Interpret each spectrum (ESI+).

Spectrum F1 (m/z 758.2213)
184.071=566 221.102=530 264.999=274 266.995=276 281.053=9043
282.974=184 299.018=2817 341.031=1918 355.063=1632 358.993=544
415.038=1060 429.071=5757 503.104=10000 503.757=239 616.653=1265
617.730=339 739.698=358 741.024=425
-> Reads as siloxane background ion. A better scan would help confirm this. Confidence 0.93. Elutes at 22.7 min.

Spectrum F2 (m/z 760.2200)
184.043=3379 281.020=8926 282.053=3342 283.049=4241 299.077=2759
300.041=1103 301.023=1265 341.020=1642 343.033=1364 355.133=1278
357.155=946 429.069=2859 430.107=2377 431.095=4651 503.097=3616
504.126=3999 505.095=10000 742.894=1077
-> Reads as siloxane background ion. A better scan would help confirm this. Confidence 0.93. Elutes at 22.8 min.

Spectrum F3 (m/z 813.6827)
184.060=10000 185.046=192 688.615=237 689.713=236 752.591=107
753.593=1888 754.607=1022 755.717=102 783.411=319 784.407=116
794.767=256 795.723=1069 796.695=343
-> Best ion formula, uncertain: C47H94N2O6P+. A better scan would help confirm this. Elutes at 22.8 min.

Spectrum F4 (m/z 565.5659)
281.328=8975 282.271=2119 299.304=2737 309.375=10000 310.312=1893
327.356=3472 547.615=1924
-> Ion formula C36H73N2O2+; adduct and structure open. A better scan would help confirm this. Much of the strong signal is not assigned to this ion. Elutes at 22.8 min.

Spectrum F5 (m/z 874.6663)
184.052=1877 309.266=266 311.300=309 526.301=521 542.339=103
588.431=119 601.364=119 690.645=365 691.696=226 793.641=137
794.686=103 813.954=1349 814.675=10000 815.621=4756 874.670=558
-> Best ion formula, uncertain: C52H93NO7P+. A better scan would help confirm this. Elutes at 22.9 min.

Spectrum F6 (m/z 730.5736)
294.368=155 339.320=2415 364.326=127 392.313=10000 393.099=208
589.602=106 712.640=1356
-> Ion formula C41H81NO7P+; adduct and structure open. A better scan would help confirm this. Elutes at 23.0 min.

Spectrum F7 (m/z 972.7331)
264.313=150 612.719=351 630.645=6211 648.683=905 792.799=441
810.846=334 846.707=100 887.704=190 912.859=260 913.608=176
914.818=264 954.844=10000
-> Best ion formula, uncertain: C54H102NO13+. A better scan would help confirm this. Much of the strong signal is not assigned to this ion. Elutes at 23.0 min.

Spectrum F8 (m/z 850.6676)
184.044=10000 564.610=309 667.726=177 789.658=257 790.653=2930
791.669=1246(C49H92O5P+) 832.844=106
-> Tentatively the lipid PC 42:3 (C50H94NO8P, [M+H-H2O]+). A better scan would help confirm this. Confidence 0.67. Elutes at 23.0 min.

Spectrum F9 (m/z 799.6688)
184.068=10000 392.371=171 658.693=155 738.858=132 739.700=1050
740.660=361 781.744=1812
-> Best ion formula, uncertain: C46H92N2O6P+. Elutes at 23.0 min.

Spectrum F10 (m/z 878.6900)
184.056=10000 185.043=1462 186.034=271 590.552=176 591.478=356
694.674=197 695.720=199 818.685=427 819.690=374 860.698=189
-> Best ion formula, uncertain: C52H95NO7P+. The selected precursor is its M+2 isotope peak. Elutes at 23.0 min.

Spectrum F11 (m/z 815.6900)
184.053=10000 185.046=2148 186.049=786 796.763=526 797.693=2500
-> Best ion formula, uncertain: C47H94N2O6P+. The selected precursor is its M+2 isotope peak. Elutes at 23.1 min.

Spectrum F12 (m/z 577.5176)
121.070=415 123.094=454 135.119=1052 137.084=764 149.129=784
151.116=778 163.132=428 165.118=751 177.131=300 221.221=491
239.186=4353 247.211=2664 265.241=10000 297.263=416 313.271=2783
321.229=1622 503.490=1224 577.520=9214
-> Ion formula C37H69O4+; adduct and structure open. A better scan would help confirm this. Much of the strong signal is not assigned to this ion. Elutes at 23.3 min.

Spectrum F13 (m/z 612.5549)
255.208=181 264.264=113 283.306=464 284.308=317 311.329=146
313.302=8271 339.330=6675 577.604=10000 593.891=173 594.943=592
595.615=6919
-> Best ion formula, uncertain: C37H74NO5+. Much of the strong signal is not assigned to this ion. Elutes at 23.3 min.

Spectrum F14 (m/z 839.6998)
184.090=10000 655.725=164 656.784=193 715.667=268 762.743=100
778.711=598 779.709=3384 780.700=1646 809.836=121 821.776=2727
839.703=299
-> Best ion formula, uncertain: C49H96N2O6P+. A better scan would help confirm this. Much of the strong signal is not assigned to this ion. Elutes at 23.3 min.

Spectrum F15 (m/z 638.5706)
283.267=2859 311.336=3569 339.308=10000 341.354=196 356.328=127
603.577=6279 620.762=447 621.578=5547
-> Reads as inorganic or metal-containing ion. Confidence 0.80. Elutes at 23.3 min.

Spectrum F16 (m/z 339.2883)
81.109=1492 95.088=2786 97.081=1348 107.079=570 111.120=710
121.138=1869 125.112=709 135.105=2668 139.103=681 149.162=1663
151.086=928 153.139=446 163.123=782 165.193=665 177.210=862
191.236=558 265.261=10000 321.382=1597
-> Best ion formula, uncertain: C21H39O3+. A better scan would help confirm this. Much of the strong signal is not assigned to this ion. Elutes at 23.4 min.

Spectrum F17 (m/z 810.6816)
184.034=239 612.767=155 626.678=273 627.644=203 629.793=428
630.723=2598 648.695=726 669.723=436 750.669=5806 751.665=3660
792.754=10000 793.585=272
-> Best ion formula, uncertain: C48H92NO8+. A better scan would help confirm this. Much of the strong signal is not assigned to this ion. Elutes at 23.5 min.

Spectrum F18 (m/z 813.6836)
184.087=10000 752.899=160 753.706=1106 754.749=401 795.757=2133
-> Best ion formula, uncertain: C47H94N2O6P+. A better scan would help confirm this. Elutes at 23.5 min.

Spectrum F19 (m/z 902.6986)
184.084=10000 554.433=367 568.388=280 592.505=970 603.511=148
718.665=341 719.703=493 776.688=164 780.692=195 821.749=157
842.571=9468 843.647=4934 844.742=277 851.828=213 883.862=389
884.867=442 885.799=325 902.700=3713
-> Best ion formula, uncertain: C54H97NO7P+. A better scan would help confirm this. Elutes at 23.6 min.

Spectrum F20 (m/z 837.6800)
146.982=933(C2H5NaO4P+) 184.073=621 632.634=239 653.601=363 654.615=6870(C42H81NNaO2+)
777.595=342 778.607=10000(C44H86NNaO6P+) 837.681=2686(C47H95N2NaO6P+ (precursor))
-> Probably SM 42:1;O2, C47H95N2O6P, as [M+Na]+. Confidence 0.79. Elutes at 23.6 min.

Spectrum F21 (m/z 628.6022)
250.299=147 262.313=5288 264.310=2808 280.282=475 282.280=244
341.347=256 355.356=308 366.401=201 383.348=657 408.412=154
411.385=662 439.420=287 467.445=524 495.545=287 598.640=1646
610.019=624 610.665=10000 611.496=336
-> Reads as inorganic or metal-containing ion. A better scan would help confirm this. Confidence 0.78. Elutes at 23.6 min.

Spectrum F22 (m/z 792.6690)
184.073=2000(C9H12O4+•) 185.077=640 186.078=425 250.253=1132(C17H32N+) 252.269=513(C17H34N+)
262.253=10000(C18H32N+) 264.268=4551(C18H34N+) 280.263=1096(C18H34NO+) 282.279=510(C18H36NO+) 368.389=252
600.608=162 612.608=272 614.623=611(C42H80NO+) 630.620=315 667.621=368
668.622=142
-> Tentatively the lipid HexCer 42:2;O2 (C48H91NO8, [M+H-H2O]+). Confidence 0.61. Elutes at 23.7 min.

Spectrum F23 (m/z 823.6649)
146.982=1516(C2H5NaO4P+) 600.609=268 618.619=267 640.601=10000 641.604=3547
764.594=4519(C43H84NNaO6P+) 765.597=1764 823.668=347(C46H93N2NaO6P+ (precursor))
-> Ion C46H93N2NaO6P+, likely [M+Na]+ of C46H93N2O6P; structure open. Likely class: Sphingolipids. Confidence 0.90. Elutes at 23.7 min.

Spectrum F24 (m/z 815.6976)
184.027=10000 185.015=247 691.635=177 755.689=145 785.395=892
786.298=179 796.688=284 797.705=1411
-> Best ion formula, uncertain: C47H96N2O6P+. A better scan would help confirm this. Elutes at 23.7 min.

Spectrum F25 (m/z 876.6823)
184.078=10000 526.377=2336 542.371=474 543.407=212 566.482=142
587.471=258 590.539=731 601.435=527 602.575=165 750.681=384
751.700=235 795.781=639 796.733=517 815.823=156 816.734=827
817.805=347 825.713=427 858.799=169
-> Best ion formula, uncertain: C52H95NO7P+. Much of the strong signal is not assigned to this ion. Elutes at 23.7 min.

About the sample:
MS platform: LTQ Velos ETD
Preparation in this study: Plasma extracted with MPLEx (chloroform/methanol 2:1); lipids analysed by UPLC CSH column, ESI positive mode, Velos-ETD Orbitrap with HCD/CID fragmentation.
Method: LC-MS/MS lipidomics, positive mode
Run type: pooled QC
Study: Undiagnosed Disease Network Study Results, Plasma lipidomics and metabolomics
